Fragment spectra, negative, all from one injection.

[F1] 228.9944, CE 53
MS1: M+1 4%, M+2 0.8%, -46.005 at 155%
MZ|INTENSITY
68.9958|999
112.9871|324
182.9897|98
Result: The ion is C4H3F6O4-. Likely class: Organooxygen compounds. Confidence 0.99. Retention time: 4.7 min.
Peak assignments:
  182.9897 C3HF6O2-
  68.9958 CF3-

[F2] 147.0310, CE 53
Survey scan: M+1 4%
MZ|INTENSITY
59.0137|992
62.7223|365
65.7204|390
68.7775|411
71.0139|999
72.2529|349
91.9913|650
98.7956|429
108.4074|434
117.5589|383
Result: Best ion formula, uncertain: C5H7O5-. Much of the strong signal is not assigned to this ion. Retention time: 4.6 min.

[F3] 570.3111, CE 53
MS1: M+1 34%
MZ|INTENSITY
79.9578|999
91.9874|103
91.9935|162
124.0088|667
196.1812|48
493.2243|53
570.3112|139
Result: Best ion formula, uncertain: C29H48NO8S-. Confidence 0.64. Retention time: 4.8 min.

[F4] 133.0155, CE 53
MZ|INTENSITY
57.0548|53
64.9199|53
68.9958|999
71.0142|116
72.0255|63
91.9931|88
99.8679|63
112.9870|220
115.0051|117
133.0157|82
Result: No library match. No formula scored well. Low-mass fragments fit 71.0142 C3H3O2-. The spectrum may be mixed. Retention time: 4.8 min.

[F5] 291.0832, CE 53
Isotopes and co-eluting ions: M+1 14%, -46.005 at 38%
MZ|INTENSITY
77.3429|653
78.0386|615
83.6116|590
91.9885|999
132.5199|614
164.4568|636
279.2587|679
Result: Best ion formula, uncertain: C10H15N2O8-. A better scan would help confirm this. Much of the strong signal is not assigned to this ion. Retention time: 4.8 min.

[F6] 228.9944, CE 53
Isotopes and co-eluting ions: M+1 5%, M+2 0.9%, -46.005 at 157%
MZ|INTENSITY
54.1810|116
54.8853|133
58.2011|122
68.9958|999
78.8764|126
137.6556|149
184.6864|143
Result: The ion is C4H3F6O4-. Likely class: Organooxygen compounds. A better scan would help confirm this. Confidence 0.96. Retention time: 4.6 min.
Peak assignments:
  68.9958 CF3-

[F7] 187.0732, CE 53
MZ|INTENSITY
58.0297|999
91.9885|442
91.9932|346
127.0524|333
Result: Best ion formula, uncertain: C7H11N2O4-. The spectrum may be mixed. Retention time: 4.6 min.

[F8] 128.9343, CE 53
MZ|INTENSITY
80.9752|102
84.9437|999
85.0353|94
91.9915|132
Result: Reads as inorganic or metal-containing ion. Confidence 0.65. Retention time: 4.6 min.

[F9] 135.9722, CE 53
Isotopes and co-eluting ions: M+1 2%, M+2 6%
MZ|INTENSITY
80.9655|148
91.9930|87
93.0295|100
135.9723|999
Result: Reads as inorganic or metal-containing ion. A better scan would help confirm this. Confidence 0.78. Retention time: 4.8 min.

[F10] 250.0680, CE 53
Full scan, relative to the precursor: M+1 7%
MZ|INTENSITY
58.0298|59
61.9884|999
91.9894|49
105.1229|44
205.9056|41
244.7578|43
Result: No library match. Tentative formulas, best first: C7H12N3O7-, score 0.87. Low-mass fragments fit 58.0298 C2H4NO-. Retention time: 4.8 min.

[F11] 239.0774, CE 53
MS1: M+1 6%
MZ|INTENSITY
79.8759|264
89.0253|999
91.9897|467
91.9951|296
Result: Best ion formula, uncertain: C8H15O8-. A better scan would help confirm this. Confidence 0.72. Retention time: 4.7 min.
Peak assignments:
  89.0253 C3H5O3-

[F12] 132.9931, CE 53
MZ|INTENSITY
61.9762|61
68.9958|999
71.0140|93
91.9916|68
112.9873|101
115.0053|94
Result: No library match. No formula scored well. Neutral losses: HF to 112.9873. Low-mass fragments fit 71.0140 C3H3O2-. Retention time: 4.6 min.

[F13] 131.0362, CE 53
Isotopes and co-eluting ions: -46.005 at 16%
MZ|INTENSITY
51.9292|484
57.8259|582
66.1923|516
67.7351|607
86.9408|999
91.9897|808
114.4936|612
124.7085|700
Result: Best ion formula, uncertain: C6H3N4-. Much of the strong signal is not assigned to this ion. Retention time: 4.6 min.

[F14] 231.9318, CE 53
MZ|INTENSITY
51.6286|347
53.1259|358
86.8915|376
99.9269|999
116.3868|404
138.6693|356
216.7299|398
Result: Reads as inorganic or metal-containing ion. A better scan would help confirm this. Confidence 0.78. Retention time: 4.8 min.

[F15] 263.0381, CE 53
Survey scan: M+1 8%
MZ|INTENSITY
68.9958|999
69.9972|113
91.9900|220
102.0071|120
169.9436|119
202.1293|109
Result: Best ion formula, uncertain: C7H10F3O7-. Another ion of the same compound would help confirm this. Confidence 0.69. Retention time: 4.7 min.
Peak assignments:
  68.9958 CF3-

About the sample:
Acquired on: Thermo Q Exactive Orbitrap
Preparation in this study: Duodenal content extracted with acetone/acetonitrile/methanol with amino acid internal standards; HILIC (ZIC-HILIC) LC-MS/MS on Q Exactive Orbitrap, polarity switching, data-dependent MS2; QC-based normalization.
Run type: pooled QC
Run details: chromatography: HILIC; Merck SeQuant ZIC-HILIC (150 x 2.1 mm, 5 µm); treatment group: Quality Control; sample source: Quality Control
Study: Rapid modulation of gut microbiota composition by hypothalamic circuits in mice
